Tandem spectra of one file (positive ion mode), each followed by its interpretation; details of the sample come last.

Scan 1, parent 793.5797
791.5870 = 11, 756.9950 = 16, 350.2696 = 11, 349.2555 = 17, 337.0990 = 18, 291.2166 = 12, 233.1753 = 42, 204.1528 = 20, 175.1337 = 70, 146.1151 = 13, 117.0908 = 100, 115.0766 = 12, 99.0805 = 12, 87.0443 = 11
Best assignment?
Fragments with one fitting formula: 99.0805 C6H11O+, 87.0443 C4H7O2+. Formula: undetermined. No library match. tR 8.7 min.

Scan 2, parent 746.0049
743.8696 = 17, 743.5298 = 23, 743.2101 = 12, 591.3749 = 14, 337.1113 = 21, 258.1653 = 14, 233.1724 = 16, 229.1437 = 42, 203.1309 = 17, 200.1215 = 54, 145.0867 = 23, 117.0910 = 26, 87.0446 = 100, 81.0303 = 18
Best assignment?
Fragments with one fitting formula: 117.0910 C6H13O2+, 87.0446 C4H7O2+. Formula: undetermined. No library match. tR 8.7 min.

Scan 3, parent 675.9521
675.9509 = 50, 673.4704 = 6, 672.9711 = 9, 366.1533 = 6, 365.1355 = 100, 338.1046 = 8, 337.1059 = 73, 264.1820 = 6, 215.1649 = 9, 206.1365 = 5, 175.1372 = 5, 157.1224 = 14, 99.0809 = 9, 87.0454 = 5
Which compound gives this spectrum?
Fragments with one fitting formula: 157.1224 C9H17O2+, 99.0809 C6H11O+. Formula: undetermined. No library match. tR 8.8 min.

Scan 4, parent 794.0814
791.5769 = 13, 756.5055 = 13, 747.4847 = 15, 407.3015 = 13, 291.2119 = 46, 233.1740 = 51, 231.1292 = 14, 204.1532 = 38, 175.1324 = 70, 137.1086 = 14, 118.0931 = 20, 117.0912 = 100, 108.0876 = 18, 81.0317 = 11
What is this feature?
Fragments with one fitting formula: 117.0912 C6H13O2+. Formula: undetermined. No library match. tR 8.8 min.

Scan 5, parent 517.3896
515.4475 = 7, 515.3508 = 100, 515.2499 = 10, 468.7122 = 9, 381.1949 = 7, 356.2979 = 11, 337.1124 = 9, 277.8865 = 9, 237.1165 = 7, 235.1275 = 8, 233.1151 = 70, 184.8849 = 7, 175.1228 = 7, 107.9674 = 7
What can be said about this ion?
Tentative composition C30H54NaO5+. A better scan would help confirm this. tR 8.8 min.

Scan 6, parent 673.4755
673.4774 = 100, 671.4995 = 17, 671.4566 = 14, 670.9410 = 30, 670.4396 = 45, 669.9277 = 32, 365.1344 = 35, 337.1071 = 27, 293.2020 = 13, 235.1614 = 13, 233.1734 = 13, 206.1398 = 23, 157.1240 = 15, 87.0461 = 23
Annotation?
Formula: undetermined. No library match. tR 8.8 min.

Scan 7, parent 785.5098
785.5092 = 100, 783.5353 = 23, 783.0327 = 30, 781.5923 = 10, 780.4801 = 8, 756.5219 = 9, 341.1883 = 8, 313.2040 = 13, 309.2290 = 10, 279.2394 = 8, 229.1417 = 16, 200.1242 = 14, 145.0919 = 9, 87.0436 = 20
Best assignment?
Fragments with one fitting formula: 87.0436 C4H7O2+. Formula: undetermined. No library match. tR 8.8 min.

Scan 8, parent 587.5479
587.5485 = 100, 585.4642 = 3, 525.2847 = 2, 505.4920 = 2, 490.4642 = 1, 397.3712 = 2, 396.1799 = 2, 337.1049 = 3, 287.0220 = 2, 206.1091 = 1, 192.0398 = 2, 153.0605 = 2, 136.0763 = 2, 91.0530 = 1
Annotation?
Tentative composition C36H72N2NaO2+. This ion alone may not settle the call. tR 8.9 min.

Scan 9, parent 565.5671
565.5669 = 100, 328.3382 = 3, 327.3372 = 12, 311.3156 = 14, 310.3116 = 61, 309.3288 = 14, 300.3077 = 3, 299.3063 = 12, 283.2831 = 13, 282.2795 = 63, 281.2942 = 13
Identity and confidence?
[M+H]+ of C36H72N2O2; probably N-[2-(hexadecanoylamino)ethyl]octadecanamide, CCCCCCCCCCCCCCCCCC(=O)NCCNC(=O)CCCCCCCCCCCCCCC or a near isomer. Likely class: Fatty Acyls. tR 8.9 min.
Candidates for C36H72N2O2 [M+H]+, with the chance of each: 73% N-[2-(hexadecanoylamino)ethyl]octadecanamide, CCCCCCCCCCCCCCCCCC(=O)NCCNC(=O)CCCCCCCCCCCCCCC | 27% other
Fragment ions: m/z 281.2942 C18H37N2+ | m/z 282.2795 C18H36NO+ | m/z 299.3063 C18H39N2O+ | m/z 310.3116 C20H40NO+ | m/z 327.3372 C20H43N2O+ | m/z 565.5669 C36H73N2O2+ (precursor)

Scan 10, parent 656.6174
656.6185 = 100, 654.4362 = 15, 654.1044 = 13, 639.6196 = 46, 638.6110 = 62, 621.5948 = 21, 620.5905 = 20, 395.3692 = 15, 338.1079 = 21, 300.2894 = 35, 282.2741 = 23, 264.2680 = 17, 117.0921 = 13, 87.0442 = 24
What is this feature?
A weak lead: Cer 40:0;O4, C40H81NO5, [M+H]+. tR 9.0 min.

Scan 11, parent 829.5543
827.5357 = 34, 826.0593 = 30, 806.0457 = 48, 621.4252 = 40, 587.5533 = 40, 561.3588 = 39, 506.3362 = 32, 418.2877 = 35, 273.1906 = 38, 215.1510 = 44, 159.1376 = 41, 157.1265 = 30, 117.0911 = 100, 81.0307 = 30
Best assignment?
Fragments with one fitting formula: 117.0911 C6H13O2+. Formula: undetermined. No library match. tR 9.0 min.

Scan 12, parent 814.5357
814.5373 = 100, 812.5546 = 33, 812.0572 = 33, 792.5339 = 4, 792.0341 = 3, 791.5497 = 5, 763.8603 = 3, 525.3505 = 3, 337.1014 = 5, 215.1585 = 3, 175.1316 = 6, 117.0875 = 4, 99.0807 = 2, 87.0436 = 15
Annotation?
Fragments with one fitting formula: 99.0807 C6H11O+, 87.0436 C4H7O2+. Formula: undetermined. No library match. tR 9.0 min.

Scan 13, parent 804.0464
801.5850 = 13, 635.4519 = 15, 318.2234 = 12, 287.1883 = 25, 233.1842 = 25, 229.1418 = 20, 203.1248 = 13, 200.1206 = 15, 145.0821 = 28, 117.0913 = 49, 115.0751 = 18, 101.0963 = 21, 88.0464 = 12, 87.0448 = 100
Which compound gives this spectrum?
Fragments with one fitting formula: 117.0913 C6H13O2+, 101.0963 C6H13O+, 87.0448 C4H7O2+. Formula: undetermined. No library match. tR 9.0 min.

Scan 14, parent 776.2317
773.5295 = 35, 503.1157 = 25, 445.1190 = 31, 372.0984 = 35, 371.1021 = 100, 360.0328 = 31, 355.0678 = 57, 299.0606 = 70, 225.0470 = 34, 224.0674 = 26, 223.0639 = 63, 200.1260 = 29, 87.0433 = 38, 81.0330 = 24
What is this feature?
Likely siloxane background ion. A better scan would help confirm this. tR 9.0 min.

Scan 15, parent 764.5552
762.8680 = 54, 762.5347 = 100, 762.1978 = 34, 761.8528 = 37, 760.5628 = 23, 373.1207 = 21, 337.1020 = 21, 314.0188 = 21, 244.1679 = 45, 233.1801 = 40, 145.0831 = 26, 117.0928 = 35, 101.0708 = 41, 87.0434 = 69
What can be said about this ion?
Tentative composition C42H80NNaO7P+. This ion alone may not settle the call. tR 9.0 min.

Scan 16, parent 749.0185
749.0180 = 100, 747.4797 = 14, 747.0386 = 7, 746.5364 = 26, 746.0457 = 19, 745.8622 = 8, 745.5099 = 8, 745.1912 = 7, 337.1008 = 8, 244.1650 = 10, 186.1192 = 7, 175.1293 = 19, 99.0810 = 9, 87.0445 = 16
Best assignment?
Fragments with one fitting formula: 99.0810 C6H11O+, 87.0445 C4H7O2+. Formula: undetermined. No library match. tR 9.0 min.

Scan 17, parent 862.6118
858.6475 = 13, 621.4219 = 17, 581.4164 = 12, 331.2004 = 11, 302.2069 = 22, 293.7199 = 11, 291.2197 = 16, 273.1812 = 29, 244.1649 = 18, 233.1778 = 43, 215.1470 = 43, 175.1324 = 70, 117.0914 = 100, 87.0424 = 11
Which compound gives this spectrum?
Fragments with one fitting formula: 117.0914 C6H13O2+. Formula: undetermined. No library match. tR 9.1 min.

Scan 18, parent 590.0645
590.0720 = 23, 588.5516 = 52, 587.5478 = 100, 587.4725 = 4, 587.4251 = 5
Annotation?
Likely inorganic or metal-containing ion. A better scan would help confirm this. tR 9.1 min.

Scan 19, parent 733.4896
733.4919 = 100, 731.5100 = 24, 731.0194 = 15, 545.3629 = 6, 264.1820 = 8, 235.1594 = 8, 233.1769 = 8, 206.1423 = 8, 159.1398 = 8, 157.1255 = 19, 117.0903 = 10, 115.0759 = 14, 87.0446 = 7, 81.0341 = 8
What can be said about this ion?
Fragments with one fitting formula: 115.0759 C6H11O2+, 87.0446 C4H7O2+, 81.0341 C5H5O+. Formula: undetermined. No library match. tR 9.1 min.

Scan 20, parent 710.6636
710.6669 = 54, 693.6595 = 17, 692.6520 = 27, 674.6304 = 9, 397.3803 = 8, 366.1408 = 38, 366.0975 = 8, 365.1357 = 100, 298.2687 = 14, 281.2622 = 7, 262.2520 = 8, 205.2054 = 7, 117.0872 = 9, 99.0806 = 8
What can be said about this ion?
Composition C44H88NO5+; not identified further. A better scan would help confirm this. tR 9.1 min.

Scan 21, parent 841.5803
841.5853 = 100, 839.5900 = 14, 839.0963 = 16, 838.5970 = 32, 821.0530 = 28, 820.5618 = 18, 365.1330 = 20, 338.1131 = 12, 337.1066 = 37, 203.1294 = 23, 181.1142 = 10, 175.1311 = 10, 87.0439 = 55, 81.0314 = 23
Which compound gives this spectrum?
Fragments with one fitting formula: 87.0439 C4H7O2+. Formula: undetermined. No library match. tR 9.1 min.

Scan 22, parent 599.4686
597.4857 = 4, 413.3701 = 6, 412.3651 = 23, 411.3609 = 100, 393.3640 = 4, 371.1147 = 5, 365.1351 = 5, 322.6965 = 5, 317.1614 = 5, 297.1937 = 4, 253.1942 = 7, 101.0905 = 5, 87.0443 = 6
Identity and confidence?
Tentative composition C38H63O5+. tR 9.2 min.
Fragment ions: m/z 87.0443 C4H7O2+ | m/z 253.1942 C19H25+ | m/z 411.3609 C29H47O+

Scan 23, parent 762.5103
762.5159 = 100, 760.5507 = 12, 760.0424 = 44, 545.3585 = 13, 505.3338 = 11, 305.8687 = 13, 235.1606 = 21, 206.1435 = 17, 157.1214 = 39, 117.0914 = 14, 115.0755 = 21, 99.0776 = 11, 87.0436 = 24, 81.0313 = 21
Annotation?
Fragments with one fitting formula: 117.0914 C6H13O2+, 115.0755 C6H11O2+, 87.0436 C4H7O2+. Formula: undetermined. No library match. tR 9.2 min.

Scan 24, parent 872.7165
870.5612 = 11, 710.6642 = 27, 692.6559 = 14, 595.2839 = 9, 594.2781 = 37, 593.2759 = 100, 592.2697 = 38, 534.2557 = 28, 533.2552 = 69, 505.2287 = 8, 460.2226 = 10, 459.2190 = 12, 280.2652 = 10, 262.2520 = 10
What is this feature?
Composition C50H98NO10+; not identified further. tR 9.3 min.

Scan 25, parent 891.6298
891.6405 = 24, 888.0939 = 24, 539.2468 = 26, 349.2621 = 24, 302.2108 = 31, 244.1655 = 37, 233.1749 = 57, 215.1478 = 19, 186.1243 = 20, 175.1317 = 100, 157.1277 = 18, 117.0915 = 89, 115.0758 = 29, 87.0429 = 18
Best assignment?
Fragments with one fitting formula: 117.0915 C6H13O2+, 115.0758 C6H11O2+. Formula: undetermined. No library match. tR 9.3 min.

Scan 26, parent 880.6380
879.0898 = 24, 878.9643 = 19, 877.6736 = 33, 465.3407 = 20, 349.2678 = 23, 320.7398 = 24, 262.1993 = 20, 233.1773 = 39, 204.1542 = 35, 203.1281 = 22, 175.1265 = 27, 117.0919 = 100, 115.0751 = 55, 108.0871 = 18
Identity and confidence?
Formula: undetermined. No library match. tR 9.3 min.

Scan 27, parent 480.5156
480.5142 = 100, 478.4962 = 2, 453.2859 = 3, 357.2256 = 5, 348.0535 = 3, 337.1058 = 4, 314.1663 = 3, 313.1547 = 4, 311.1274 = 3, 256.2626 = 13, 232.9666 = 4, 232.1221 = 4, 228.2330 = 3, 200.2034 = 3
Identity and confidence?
Tentative composition C32H66NO+. A better scan would help confirm this. tR 9.3 min.

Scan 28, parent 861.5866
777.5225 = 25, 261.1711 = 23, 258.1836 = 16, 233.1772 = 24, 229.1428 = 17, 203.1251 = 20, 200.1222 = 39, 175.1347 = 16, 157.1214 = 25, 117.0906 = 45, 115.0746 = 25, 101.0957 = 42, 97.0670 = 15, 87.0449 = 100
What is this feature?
Fragments with one fitting formula: 87.0449 C4H7O2+. Formula: undetermined. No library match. tR 9.4 min.

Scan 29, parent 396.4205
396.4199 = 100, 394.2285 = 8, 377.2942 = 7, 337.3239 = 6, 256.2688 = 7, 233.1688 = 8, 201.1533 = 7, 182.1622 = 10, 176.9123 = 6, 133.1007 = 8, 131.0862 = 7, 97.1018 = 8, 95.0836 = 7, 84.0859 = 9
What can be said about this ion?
Tentative composition C26H54NO+. A better scan would help confirm this. tR 9.4 min.

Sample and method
Organism: Homo sapiens
MS platform: maXis
Preparation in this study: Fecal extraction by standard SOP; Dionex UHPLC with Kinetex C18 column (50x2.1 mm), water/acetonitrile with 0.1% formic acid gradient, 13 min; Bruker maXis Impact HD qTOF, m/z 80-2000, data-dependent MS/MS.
This injection: material: feces
Project: Danone fermentation study
